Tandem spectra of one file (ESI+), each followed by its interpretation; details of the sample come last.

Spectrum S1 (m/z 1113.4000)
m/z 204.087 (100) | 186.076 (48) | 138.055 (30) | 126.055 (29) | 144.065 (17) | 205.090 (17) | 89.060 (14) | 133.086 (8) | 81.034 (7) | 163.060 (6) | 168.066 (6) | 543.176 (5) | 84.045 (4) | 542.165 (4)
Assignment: Low-mass fragments fit 168.066 C8H10NO3+, 144.065 C6H10NO3+, 138.055 C7H8NO2+, 89.060 C4H9O2+, 81.034 C5H5O+. No formula scored well. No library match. Observed at 5.1 min.

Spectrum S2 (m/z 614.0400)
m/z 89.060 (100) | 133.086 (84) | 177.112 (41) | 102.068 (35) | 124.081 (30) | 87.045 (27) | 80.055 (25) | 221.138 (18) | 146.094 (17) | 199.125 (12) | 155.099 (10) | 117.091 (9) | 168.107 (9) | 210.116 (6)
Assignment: Low-mass fragments fit 117.091 C6H13O2+, 89.060 C4H9O2+, 87.045 C4H7O2+. Commonly read as 89.060 (polyethylene glycol unit), though other structures fit. No formula scored well. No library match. Observed at 5.1 min.

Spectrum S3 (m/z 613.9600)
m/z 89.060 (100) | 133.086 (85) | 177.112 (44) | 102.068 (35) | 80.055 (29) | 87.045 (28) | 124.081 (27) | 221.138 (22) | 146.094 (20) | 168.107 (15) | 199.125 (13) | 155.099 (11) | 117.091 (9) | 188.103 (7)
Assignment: Low-mass fragments fit 117.091 C6H13O2+, 89.060 C4H9O2+, 87.045 C4H7O2+. Commonly read as 89.060 (polyethylene glycol unit), though other structures fit. No formula scored well. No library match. Observed at 5.1 min.

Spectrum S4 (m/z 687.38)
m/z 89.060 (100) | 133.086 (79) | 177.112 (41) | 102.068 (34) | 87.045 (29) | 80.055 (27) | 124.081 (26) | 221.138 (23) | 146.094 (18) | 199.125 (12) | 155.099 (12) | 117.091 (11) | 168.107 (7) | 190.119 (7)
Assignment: Low-mass fragments fit 117.091 C6H13O2+, 89.060 C4H9O2+, 87.045 C4H7O2+. Commonly read as 89.060 (polyethylene glycol unit), though other structures fit. No formula scored well. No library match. Observed at 5.1 min.

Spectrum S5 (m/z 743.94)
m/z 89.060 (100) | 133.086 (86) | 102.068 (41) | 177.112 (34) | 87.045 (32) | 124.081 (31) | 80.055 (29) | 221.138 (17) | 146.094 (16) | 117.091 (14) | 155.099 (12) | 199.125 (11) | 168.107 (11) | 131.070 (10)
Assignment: Low-mass fragments fit 131.070 C6H11O3+, 117.091 C6H13O2+, 89.060 C4H9O2+, 87.045 C4H7O2+. Commonly read as 89.060 (polyethylene glycol unit), though other structures fit. No formula scored well. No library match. Observed at 5.1 min.

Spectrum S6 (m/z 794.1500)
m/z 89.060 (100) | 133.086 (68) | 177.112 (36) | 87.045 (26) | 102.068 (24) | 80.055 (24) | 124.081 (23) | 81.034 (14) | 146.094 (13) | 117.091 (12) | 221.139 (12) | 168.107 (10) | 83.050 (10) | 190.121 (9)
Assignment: Low-mass fragments fit 117.091 C6H13O2+, 89.060 C4H9O2+, 87.045 C4H7O2+, 83.050 C5H7O+, 81.034 C5H5O+. Commonly read as 89.060 (polyethylene glycol unit), though other structures fit. No formula scored well. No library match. Observed at 5.1 min.

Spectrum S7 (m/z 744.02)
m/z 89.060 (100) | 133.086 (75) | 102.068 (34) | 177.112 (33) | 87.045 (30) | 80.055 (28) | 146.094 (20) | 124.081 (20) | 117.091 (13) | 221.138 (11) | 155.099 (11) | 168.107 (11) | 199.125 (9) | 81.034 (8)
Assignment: Low-mass fragments fit 117.091 C6H13O2+, 89.060 C4H9O2+, 87.045 C4H7O2+, 81.034 C5H5O+. Commonly read as 89.060 (polyethylene glycol unit), though other structures fit. No formula scored well. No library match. Observed at 5.1 min.

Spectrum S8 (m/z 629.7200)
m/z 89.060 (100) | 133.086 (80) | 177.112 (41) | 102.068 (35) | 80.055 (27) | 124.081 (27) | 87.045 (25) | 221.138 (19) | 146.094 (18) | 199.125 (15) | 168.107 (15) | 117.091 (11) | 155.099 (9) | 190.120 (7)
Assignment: Low-mass fragments fit 117.091 C6H13O2+, 89.060 C4H9O2+, 87.045 C4H7O2+. Commonly read as 89.060 (polyethylene glycol unit), though other structures fit. No formula scored well. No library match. Observed at 5.1 min.

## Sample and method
Organism: Homo sapiens
MS platform: Q Exactive
Material: feces
Method: Q Exactive
Data set: AMG SeedGrant
Repository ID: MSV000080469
